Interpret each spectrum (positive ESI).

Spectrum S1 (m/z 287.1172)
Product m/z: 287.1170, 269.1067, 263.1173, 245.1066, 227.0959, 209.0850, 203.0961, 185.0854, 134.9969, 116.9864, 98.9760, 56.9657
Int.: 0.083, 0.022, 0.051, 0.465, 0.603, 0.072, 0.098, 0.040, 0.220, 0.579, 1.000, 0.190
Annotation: Reads as calcium adduct ion (CaC12H23O5+). RT = 12.9 min

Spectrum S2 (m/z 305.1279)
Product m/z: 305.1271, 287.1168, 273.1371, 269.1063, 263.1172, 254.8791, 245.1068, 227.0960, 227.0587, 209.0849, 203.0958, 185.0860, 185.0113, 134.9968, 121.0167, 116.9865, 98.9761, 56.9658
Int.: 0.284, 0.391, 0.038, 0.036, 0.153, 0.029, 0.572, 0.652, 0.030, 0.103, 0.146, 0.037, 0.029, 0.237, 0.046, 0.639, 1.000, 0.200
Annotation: Reads as calcium adduct ion (CaC12H25O6+). RT = 12.9 min

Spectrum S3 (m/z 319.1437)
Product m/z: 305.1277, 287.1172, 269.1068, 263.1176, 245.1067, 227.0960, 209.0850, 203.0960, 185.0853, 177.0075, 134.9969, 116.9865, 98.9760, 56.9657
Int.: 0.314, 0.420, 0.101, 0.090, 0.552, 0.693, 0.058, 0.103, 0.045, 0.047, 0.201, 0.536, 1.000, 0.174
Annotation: Reads as calcium adduct ion (CaC13H27O6+). RT = 12.9 min

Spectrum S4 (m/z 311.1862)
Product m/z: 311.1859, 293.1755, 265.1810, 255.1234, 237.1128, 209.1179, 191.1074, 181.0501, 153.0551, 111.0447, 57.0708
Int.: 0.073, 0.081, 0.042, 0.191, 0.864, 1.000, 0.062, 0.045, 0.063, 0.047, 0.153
ion: C17H27O5+ (precursor), C17H25O4+ loss of H2O, C16H25O3+ loss of CH2O2, C13H19O5+ loss of C4H8, C13H17O4+ loss of C4H10O, C12H17O3+ loss of C5H10O2, C12H15O2+ loss of C5H12O3, C9H9O4+ loss of C8H18O, C8H9O3+ loss of C9H18O2, C6H7O2+, C4H9+
Annotation: C17H27O5+; most likely C17H26O5 as [M+H]+. No structure assigned. RT = 12.9 min

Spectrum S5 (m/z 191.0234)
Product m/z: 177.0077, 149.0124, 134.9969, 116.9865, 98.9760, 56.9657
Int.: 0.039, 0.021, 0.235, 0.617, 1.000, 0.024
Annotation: Reads as calcium adduct ion (CaC5H11O5+). RT = 12.9 min

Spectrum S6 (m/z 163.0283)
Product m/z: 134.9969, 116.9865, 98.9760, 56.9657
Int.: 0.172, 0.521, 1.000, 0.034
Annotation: Reads as inorganic or metal-containing ion. RT = 13.0 min

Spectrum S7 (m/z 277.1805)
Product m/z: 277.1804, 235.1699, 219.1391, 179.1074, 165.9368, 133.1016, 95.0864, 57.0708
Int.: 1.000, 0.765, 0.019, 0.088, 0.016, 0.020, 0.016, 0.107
ion: C17H25O3+ (precursor), C15H23O2+ loss of C2H2O, -, C11H15O2+ loss of C6H10O, -, -, -, C4H9+
Annotation: [M+H]+ of C17H24O3; a weak lead is (2,6-ditert-butyl-4-formylphenyl) acetate, CC(=O)Oc1c(C(C)(C)C)cc(C=O)cc1C(C)(C)C or something close to it. RT = 13.0 min.
Possible structures for C17H24O3 [M+H]+ (probability): (2,6-ditert-butyl-4-formylphenyl) acetate, CC(=O)Oc1c(C(C)(C)C)cc(C=O)cc1C(C)(C)C, p=0.21; (2,4-ditert-butyl-6-formylphenyl) acetate, CC(=O)Oc1c(C=O)cc(C(C)(C)C)cc1C(C)(C)C, p=0.05; (3,6-ditert-butyl-2-formylphenyl) acetate, CC(=O)Oc1c(C(C)(C)C)ccc(C(C)(C)C)c1C=O, p=0.03; CC(=O)OC=C1C=C(C(C)(C)C)C(=O)C(C(C)(C)C)=C1, p=0.03; something else, p=0.68

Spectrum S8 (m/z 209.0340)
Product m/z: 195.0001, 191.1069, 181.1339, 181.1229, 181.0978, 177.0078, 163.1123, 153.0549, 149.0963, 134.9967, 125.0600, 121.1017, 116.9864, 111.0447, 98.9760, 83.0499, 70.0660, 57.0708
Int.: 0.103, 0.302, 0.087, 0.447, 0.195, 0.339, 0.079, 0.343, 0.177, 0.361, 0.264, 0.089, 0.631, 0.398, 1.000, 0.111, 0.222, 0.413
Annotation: Reads as calcium adduct ion (CaC6H12NO3Na+). This scan alone may not settle the call. RT = 13.0 min

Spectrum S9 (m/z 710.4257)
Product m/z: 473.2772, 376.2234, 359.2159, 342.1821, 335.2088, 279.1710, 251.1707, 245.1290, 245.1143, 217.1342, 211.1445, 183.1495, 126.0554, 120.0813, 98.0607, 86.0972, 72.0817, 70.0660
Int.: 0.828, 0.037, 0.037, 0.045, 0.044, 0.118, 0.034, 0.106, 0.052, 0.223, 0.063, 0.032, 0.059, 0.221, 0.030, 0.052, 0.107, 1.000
ion: C25H37N4O5+, -, -, C19H24N3O3+, -, C15H23N2O3+, -, C14H17N2O2+, C10H17N2O5+, C13H17N2O+, C11H19N2O2+, -, C6H8NO2+, C8H10N+, -, C5H12N+, C4H10N+, C4H8N+
Annotation: Ion formula probably C37H56N7O7+. RT = 13.0 min

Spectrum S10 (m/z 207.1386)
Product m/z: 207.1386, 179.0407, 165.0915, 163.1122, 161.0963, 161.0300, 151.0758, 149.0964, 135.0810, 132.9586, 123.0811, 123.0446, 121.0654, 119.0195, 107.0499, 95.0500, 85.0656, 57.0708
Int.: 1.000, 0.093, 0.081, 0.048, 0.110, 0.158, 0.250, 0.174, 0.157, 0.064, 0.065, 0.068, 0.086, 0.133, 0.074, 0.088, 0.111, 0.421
ion: C13H19O2+ (precursor), -, C10H13O2+ loss of C3H6, C11H15O+ loss of C2H4O, C11H13O+ loss of C2H6O, -, C9H11O2+ loss of C4H8, C10H13O+ loss of C3H6O, C9H11O+ loss of C4H8O, -, C8H11O+ loss of C5H8O, C7H7O2+ loss of C6H12, C8H9O+ loss of C5H10O, -, C7H7O+ loss of C6H12O, C6H7O+ loss of C7H12O, C5H9O+ loss of C8H10O, C4H9+ loss of C9H10O2
Annotation: C13H19O2+; most likely C13H18O2 as [M+H]+. No structure assigned. RT = 13.1 min

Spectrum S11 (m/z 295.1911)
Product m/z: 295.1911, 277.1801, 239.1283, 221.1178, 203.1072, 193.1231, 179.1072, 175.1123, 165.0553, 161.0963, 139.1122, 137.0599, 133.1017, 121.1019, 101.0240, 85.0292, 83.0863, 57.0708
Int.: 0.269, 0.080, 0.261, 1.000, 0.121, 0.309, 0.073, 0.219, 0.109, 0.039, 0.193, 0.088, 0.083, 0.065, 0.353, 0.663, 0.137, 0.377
ion: C17H27O4+ (precursor), C17H25O3+ loss of H2O, C13H19O4+ loss of C4H8, C13H17O3+ loss of C4H10O, -, C12H17O2+ loss of C5H10O2, C11H15O2+ loss of C6H12O2, C12H15O+ loss of C5H12O3, C9H9O3+ loss of C8H18O, -, C9H15O+ loss of C8H12O3, C8H9O2+ loss of C9H18O2, C10H13+ loss of C7H14O4, C9H13+ loss of C8H14O4, C4H5O3+ loss of C13H22O, C4H5O2+, C6H11+, C4H9+
Annotation: C17H27O4+; most likely C17H26O4 as [M+H]+. No structure assigned. RT = 13.1 min

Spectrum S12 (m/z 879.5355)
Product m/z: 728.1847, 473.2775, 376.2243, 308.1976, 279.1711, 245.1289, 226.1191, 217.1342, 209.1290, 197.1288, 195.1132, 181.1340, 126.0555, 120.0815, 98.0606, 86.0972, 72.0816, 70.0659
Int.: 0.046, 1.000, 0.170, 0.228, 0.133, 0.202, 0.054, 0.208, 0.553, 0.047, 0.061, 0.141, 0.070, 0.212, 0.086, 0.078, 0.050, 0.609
ion: -, -, C20H30N3O4+, C16H26N3O3+, C15H23N2O3+, C14H17N2O2+, C10H16N3O3+, C13H17N2O+, C11H17N2O2+, C10H17N2O2+, C10H15N2O2+, C10H17N2O+, C6H8NO2+, C8H10N+, C5H8NO+, C5H12N+, C4H10N+, C4H8N+
Annotation: Ion formula probably C46H71N8O9+. RT = 13.2 min

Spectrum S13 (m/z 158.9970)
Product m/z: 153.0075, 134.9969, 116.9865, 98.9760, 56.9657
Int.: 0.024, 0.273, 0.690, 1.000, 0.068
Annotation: Reads as inorganic or metal-containing ion. RT = 13.2 min

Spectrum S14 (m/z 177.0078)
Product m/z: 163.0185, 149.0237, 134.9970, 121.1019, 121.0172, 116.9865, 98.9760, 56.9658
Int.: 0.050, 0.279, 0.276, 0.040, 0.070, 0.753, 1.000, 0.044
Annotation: Reads as calcium adduct ion (CaC4H9O5+). RT = 13.2 min

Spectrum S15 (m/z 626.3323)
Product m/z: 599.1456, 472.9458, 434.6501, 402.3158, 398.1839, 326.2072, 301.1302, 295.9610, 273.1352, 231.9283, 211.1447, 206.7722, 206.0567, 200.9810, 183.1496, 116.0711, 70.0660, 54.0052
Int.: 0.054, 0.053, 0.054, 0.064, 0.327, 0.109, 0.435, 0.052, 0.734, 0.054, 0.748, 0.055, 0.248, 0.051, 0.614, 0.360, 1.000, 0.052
ion: -, -, -, -, C20H24N5O4+, C14H26N6O3+•, -, -, -, -, C11H19N2O2+, -, C9H8N3O3+, -, C10H19N2O+, C5H10NO2+, C4H8N+, -
Annotation: C31H44N7O7+; most likely C31H43N7O7 as [M+H]+. No structure assigned. RT = 13.3 min

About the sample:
Organism or sample type: Pseudomonas putida
MS platform: Q Exactive
Study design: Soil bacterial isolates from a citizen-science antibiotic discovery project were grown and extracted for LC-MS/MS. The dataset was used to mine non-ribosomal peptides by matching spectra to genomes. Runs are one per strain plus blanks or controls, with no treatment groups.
Preparation in this study: Strains cultured, extracted and analyzed by LC-MS/MS on a Q Exactive.
Strain: PC2
Study: Tiny Earth JGI strains Batch 1
Keywords: Tiny Earth, JGI, Antibiotic Discovery
